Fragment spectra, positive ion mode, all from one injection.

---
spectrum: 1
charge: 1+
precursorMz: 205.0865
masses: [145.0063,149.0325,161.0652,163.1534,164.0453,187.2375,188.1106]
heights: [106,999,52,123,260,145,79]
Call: Ion formula C12H13O3+; adduct and structure open. This scan alone may not settle the call. Much of the strong signal is not assigned to this ion. RT 30.3 min.

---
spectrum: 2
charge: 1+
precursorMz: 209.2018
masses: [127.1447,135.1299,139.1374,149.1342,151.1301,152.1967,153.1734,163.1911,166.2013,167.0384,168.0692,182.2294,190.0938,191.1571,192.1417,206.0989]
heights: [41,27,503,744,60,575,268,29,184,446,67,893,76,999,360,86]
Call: Ion formula C13H25N2+; adduct and structure open. This scan alone may not settle the call. RT 30.6 min.

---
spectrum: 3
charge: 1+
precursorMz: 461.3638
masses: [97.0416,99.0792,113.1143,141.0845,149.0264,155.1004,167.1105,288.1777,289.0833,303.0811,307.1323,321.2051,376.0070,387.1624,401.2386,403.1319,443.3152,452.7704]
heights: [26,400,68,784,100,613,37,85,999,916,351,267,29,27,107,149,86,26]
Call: Best ion formula, uncertain: C29H49O4+. Another ion of the same compound would help confirm this. Much of the strong signal is not assigned to this ion. RT 28.7 min.

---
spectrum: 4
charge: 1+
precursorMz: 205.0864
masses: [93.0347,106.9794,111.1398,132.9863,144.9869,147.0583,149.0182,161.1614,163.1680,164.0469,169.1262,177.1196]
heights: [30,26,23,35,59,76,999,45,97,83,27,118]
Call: Ion formula C12H13O3+; adduct and structure open. Much of the strong signal is not assigned to this ion. RT 28.8 min.

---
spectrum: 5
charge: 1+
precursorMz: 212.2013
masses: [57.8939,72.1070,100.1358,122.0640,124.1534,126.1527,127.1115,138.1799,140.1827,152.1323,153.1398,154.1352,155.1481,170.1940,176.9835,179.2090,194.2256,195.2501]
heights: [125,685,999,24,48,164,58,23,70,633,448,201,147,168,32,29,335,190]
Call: Best ion formula, uncertain: C13H26NO+. RT 29.2 min.

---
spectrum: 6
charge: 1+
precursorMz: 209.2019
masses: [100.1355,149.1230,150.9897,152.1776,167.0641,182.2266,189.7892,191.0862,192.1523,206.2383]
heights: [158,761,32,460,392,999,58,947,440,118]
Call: Ion formula C13H25N2+; adduct and structure open. This scan alone may not settle the call. RT 28.7 min.

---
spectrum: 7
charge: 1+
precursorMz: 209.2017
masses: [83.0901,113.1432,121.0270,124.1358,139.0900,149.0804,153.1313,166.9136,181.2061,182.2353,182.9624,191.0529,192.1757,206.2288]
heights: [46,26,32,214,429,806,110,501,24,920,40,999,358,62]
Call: Ion formula C13H25N2+; adduct and structure open. This scan alone may not settle the call. RT 28.4 min.

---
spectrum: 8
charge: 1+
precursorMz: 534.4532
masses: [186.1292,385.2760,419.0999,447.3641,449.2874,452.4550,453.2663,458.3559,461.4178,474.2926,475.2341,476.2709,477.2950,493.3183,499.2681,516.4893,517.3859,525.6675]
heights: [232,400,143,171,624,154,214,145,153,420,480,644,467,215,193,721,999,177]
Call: Best ion formula, uncertain: C33H60NO4+. This scan alone may not settle the call. RT 28.9 min.

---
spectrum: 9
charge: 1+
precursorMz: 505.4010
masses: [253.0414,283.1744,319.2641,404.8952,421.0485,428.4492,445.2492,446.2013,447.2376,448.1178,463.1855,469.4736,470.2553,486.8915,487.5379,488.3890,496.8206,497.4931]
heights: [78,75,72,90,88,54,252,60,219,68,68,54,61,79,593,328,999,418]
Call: Best ion formula, uncertain: C30H53N2O4+. This scan alone may not settle the call. Much of the strong signal is not assigned to this ion. RT 28.4 min.

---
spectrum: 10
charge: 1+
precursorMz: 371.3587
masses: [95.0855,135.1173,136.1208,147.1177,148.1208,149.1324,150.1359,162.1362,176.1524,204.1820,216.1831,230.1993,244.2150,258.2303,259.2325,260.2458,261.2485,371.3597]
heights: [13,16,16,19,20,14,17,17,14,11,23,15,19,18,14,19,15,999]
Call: Small ions: 147.1177 C11H15+, 135.1173 C10H15+, 95.0855 C7H11+. RT 29.0 min.

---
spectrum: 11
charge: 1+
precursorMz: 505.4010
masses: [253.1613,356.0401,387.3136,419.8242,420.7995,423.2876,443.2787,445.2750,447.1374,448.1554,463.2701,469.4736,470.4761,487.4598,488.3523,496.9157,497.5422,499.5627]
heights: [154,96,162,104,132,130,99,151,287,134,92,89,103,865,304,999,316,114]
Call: Best ion formula, uncertain: C30H53N2O4+. This scan alone may not settle the call. RT 28.9 min.

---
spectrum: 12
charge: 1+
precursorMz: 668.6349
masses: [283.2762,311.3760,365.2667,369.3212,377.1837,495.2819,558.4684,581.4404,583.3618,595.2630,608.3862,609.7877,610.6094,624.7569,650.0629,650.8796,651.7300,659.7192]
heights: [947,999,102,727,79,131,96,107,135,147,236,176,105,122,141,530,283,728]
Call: Best ion formula, uncertain: C45H82NO2+. This scan alone may not settle the call. RT 29.0 min.

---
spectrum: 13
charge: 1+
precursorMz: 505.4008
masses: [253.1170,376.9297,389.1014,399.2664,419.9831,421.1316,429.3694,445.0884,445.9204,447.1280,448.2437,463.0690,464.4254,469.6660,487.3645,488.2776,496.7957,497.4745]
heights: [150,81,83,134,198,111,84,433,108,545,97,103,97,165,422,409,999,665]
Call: Best ion formula, uncertain: C30H53N2O4+. This scan alone may not settle the call. RT 29.7 min.

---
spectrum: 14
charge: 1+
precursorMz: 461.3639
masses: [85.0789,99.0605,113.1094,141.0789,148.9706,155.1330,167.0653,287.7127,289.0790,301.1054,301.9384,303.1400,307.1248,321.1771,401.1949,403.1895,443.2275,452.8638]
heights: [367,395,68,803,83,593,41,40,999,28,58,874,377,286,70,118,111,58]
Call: Best ion formula, uncertain: C29H49O4+. Another ion of the same compound would help confirm this. Much of the strong signal is not assigned to this ion. RT 30.2 min.

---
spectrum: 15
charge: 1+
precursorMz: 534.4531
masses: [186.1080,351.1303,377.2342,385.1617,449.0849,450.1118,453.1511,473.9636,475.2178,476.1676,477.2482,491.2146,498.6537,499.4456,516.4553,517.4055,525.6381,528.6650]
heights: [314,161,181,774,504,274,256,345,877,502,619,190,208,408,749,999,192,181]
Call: Best ion formula, uncertain: C33H60NO4+. This scan alone may not settle the call. Much of the strong signal is not assigned to this ion. RT 30.1 min.

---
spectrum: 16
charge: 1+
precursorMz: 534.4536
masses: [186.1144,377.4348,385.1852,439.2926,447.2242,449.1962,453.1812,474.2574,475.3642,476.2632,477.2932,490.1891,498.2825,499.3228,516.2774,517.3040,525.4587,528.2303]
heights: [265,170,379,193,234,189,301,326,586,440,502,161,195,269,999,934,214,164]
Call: Best ion formula, uncertain: C33H60NO4+. This scan alone may not settle the call. RT 29.3 min.

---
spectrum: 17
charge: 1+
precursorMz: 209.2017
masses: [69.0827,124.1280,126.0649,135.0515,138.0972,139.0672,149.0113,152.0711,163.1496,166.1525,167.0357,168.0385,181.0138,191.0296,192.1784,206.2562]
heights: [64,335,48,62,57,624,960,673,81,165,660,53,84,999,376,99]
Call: Reads as siloxane background ion. This scan alone may not settle the call. RT 30.0 min.

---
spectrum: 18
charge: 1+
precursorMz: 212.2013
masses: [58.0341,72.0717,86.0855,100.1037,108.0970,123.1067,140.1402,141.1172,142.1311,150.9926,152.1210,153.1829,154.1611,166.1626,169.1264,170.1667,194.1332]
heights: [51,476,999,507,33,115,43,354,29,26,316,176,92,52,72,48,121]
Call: Best ion formula, uncertain: C13H26NO+. This scan alone may not settle the call. Much of the strong signal is not assigned to this ion. RT 29.8 min.

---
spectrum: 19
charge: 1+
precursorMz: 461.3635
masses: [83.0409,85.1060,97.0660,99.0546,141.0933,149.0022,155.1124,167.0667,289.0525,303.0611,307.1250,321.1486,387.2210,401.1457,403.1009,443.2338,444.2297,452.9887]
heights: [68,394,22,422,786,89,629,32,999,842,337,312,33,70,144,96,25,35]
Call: Best ion formula, uncertain: C29H49O4+. This scan alone may not settle the call. Much of the strong signal is not assigned to this ion. RT 29.7 min.

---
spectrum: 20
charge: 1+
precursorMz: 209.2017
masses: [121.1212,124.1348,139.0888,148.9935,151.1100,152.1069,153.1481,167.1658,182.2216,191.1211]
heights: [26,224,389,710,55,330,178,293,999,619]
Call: Ion formula C13H25N2+; adduct and structure open. This scan alone may not settle the call. RT 29.1 min.

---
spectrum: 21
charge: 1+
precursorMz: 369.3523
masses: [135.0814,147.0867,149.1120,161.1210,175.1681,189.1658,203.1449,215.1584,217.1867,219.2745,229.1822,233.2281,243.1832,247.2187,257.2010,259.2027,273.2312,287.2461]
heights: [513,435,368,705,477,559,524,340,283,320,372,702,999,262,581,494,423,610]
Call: Small ions: 135.0814 C9H11O+. RT 29.1 min.

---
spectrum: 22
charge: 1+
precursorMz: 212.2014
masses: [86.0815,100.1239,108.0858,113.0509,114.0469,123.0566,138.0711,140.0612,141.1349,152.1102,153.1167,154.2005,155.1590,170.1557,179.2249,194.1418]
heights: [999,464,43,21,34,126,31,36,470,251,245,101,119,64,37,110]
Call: Best ion formula, uncertain: C13H26NO+. Much of the strong signal is not assigned to this ion. RT 28.9 min.

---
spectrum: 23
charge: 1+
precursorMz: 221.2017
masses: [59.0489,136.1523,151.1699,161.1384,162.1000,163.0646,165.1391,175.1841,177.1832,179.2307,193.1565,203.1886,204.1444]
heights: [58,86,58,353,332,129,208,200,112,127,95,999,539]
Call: Mass differences fit C4H8 to 165.1391. Small ions: 165.1391 C10H17N2+. RT 29.8 min.

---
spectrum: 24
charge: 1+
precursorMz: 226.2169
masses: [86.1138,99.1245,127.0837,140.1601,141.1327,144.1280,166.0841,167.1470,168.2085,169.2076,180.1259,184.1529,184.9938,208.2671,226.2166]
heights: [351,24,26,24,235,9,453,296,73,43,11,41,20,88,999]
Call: Best ion formula, uncertain: C14H28NO+. This scan alone may not settle the call. Much of the strong signal is not assigned to this ion. RT 29.8 min.

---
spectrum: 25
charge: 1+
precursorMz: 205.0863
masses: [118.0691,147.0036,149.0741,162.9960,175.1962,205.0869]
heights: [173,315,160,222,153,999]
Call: Best ion formula, uncertain: C12H13O3+. This scan alone may not settle the call. RT 29.2 min.

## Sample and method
Mass spectrometer: LTQ Velos ETD
Sample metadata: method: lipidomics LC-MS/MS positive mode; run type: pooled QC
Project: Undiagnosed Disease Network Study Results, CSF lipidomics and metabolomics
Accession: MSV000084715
